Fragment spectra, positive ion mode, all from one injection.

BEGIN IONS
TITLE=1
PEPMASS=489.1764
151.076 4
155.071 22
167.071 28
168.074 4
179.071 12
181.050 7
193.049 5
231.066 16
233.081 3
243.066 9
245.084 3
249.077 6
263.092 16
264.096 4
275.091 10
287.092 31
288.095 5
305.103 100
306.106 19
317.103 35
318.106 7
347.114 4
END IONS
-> Likely formula C25H28O10 ([M+H]+, ion C25H29O10+). Eluted at 361 s.
Peak formulas, by exact mass: 347.114: C18H19O7+ | 317.103: C17H17O6+ | 305.103: C16H17O6+ | 287.092: C16H15O5+ | 275.091: C15H15O5+ | 263.092: C14H15O5+ | 249.077: C13H13O5+ | 243.066: C14H11O4+ | 231.066: C13H11O4+ | 193.049: C10H9O4+ | 181.050: C9H9O4+ | 179.071: C10H11O3+

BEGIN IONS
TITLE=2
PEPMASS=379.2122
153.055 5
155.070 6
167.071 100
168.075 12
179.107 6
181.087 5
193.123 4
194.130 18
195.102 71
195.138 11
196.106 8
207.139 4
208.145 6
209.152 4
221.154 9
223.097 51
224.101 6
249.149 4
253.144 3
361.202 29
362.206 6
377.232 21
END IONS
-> Likely formula C21H30O6 ([M+H]+, ion C21H31O6+). Eluted at 363 s.
Peak formulas, by exact mass: 361.202: C21H29O5+ loss of H2O | 249.149: C15H21O3+ | 223.097: C12H15O4+ | 221.154: C14H21O2+ | 195.138: C12H19O2+ | 195.102: C11H15O3+ | 194.130: C12H18O2+• | 181.087: C10H13O3+ | 179.107: C11H15O2+ | 153.055: C8H9O3+

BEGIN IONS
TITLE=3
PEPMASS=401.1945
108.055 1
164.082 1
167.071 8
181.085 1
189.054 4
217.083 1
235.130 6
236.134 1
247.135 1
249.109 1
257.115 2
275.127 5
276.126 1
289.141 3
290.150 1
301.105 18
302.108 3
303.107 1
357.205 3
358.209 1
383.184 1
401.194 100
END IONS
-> Likely formula C21H30O6 ([M+Na]+, ion C21H30NaO6+). Eluted at 366 s.
Peak formulas, by exact mass: 401.194: C21H30NaO6+ precursor | 383.184: C21H28NaO5+ loss of H2O | 357.205: C20H30NaO4+ loss of CO2 | 301.105: C15H18NaO5+ | 289.141: C15H22NaO4+ | 275.127: C14H20NaO4+ | 257.115: C14H18NaO3+ | 235.130: C12H20NaO3+ | 217.083: C11H14NaO3+ | 189.054: C11H9O3+

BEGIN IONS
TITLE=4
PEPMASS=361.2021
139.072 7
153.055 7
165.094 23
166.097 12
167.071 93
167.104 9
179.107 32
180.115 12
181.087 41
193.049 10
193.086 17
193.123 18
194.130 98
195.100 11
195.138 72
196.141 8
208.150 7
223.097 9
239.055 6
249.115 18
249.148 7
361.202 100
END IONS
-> Likely formula C21H28O5 ([M+H]+, ion C21H29O5+). Eluted at 368 s.
Peak formulas, by exact mass: 361.202: C21H29O5+ precursor | 249.148: C15H21O3+ | 223.097: C12H15O4+ | 195.138: C12H19O2+ | 194.130: C12H18O2+• | 193.123: C12H17O2+ | 193.086: C11H13O3+ | 181.087: C10H13O3+ | 180.115: C11H16O2+• | 179.107: C11H15O2+ | 153.055: C8H9O3+

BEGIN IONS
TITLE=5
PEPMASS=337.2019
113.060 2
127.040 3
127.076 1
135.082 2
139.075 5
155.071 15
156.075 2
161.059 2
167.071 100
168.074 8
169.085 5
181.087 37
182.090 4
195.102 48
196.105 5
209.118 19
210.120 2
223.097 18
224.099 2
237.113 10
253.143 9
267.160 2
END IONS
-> Tentative composition C19H29O5+. Eluted at 373 s.
Peak formulas, by exact mass: 253.143: C14H21O4+ loss of C5H8O | 237.113: C13H17O4+ | 223.097: C12H15O4+ | 209.118: C12H17O3+ | 195.102: C11H15O3+ | 181.087: C10H13O3+ | 139.075: C8H11O2+

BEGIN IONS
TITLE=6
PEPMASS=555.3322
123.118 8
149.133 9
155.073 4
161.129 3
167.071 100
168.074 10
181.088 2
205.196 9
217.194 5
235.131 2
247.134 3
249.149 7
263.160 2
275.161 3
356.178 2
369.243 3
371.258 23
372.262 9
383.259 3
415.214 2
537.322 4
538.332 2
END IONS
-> Fragments with one fitting formula: 149.133 C11H17+, 123.118 C9H15+. Eluted at 375 s.

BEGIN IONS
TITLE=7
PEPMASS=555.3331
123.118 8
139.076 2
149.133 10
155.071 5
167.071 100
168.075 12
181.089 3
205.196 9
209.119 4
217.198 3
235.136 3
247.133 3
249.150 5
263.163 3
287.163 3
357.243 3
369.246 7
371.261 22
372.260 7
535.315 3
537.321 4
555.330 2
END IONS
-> Fragments with one fitting formula: 149.133 C11H17+, 123.118 C9H15+. Eluted at 383 s.

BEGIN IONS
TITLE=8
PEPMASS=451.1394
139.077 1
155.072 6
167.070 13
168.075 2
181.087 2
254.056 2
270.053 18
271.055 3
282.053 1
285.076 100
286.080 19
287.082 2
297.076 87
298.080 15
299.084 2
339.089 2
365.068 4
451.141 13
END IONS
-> Tentative composition C25H23O8+. Eluted at 392 s.
Peak formulas, by exact mass: 451.141: C25H23O8+ precursor | 297.076: C17H13O5+ | 285.076: C16H13O5+ | 270.053: C15H10O5+•

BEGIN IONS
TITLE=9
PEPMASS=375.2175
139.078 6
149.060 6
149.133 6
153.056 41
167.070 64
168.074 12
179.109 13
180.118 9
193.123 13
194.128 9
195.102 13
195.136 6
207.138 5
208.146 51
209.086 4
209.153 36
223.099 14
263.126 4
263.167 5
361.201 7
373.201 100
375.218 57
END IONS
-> Likely formula C22H30O5 ([M+H]+, ion C22H31O5+). Eluted at 396 s.

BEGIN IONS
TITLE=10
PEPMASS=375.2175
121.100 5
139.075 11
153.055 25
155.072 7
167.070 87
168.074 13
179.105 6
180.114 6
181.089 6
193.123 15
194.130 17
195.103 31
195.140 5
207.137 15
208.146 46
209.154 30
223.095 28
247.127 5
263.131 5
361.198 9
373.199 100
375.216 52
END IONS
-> Likely formula C22H30O5 ([M+H]+, ion C22H31O5+). Eluted at 398 s.
Peak formulas, by exact mass: 375.216: C22H31O5+ precursor | 209.154: C13H21O2+ | 208.146: C13H20O2+• | 195.103: C11H15O3+ | 194.130: C12H18O2+• | 193.123: C12H17O2+ | 153.055: C8H9O3+ | 139.075: C8H11O2+

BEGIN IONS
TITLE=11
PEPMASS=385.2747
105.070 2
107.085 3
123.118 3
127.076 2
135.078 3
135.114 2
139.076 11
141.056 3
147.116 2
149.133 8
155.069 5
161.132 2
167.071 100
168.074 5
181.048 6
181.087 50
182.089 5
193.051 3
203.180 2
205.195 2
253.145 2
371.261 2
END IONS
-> Tentative composition C25H37O3+. Eluted at 399 s.
Peak formulas, by exact mass: 181.087: C10H13O3+ | 149.133: C11H17+ | 139.076: C8H11O2+

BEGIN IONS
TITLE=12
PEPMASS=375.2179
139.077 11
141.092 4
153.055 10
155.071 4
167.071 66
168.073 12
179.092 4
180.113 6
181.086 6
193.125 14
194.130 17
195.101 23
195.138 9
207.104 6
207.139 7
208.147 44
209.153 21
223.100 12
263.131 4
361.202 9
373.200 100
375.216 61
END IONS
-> Likely formula C22H30O5 ([M+H]+, ion C22H31O5+). Eluted at 399 s.
Peak formulas, by exact mass: 375.216: C22H31O5+ precursor | 361.202: C21H29O5+ loss of CH2 | 209.153: C13H21O2+ | 208.147: C13H20O2+• | 207.139: C13H19O2+ | 195.138: C12H19O2+ | 195.101: C11H15O3+ | 194.130: C12H18O2+• | 181.086: C10H13O3+ | 153.055: C8H9O3+ | 139.077: C8H11O2+

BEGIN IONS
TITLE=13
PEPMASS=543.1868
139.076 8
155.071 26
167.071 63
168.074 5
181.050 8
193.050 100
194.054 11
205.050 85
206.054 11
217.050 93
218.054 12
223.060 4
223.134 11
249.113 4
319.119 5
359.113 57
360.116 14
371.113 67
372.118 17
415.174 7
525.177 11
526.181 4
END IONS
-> Likely formula C28H30O11 ([M+H]+, ion C28H31O11+). Eluted at 412 s.
Peak formulas, by exact mass: 525.177: C28H29O10+ loss of H2O | 415.174: C23H27O7+ | 371.113: C20H19O7+ | 359.113: C19H19O7+ | 319.119: C17H19O6+ | 249.113: C14H17O4+ | 223.134: C13H19O3+ | 223.060: C11H11O5+ | 217.050: C12H9O4+ | 205.050: C11H9O4+ | 193.050: C10H9O4+ | 181.050: C9H9O4+ | 139.076: C8H11O2+

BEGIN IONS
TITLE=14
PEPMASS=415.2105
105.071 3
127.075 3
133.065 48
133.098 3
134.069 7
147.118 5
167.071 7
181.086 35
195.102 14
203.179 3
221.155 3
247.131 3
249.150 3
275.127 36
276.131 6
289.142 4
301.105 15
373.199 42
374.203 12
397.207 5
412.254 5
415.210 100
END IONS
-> Tentative composition C22H32NaO6+. Eluted at 412 s.
Peak formulas, by exact mass: 415.210: C22H32NaO6+ precursor | 373.199: C20H30NaO5+ loss of C2H2O | 301.105: C15H18NaO5+ | 289.142: C15H22NaO4+ | 249.150: C15H21O3+ | 247.131: C13H20NaO3+ | 221.155: C14H21O2+ | 203.179: C15H23+ | 195.102: C11H15O3+ | 181.086: C10H13O3+ | 147.118: C11H15+ | 133.065: C9H9O+

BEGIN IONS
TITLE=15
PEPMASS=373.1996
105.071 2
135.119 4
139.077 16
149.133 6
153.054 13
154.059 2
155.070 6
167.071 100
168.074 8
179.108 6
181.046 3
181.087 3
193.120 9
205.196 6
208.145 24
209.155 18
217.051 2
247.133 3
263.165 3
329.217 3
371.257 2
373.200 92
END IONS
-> Likely formula C20H30O5 ([M+Na]+, ion C20H30NaO5+). Another ion of the same compound would help confirm this. Eluted at 413 s.
Peak formulas, by exact mass: 373.200: C20H30NaO5+ precursor | 209.155: C13H21O2+ | 205.196: C15H25+ | 193.120: C10H18NaO2+ | 149.133: C11H17+

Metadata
Source given for the study: food metagenome
Acquired on: maXis
Preparation in this study: Global FoodOmics ethanol extraction; C18 reversed-phase UHPLC; Bruker maXis Impact QTOF, positive polarity data-dependent LC-MS/MS.
Food type: Curry_plant
Material: curry plant
Method: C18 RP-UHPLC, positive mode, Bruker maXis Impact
Setting: food
Extract: ethanol
Title: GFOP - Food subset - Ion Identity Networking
Keywords: GFOP, Food, FoodOmics, untargeted metabolomics
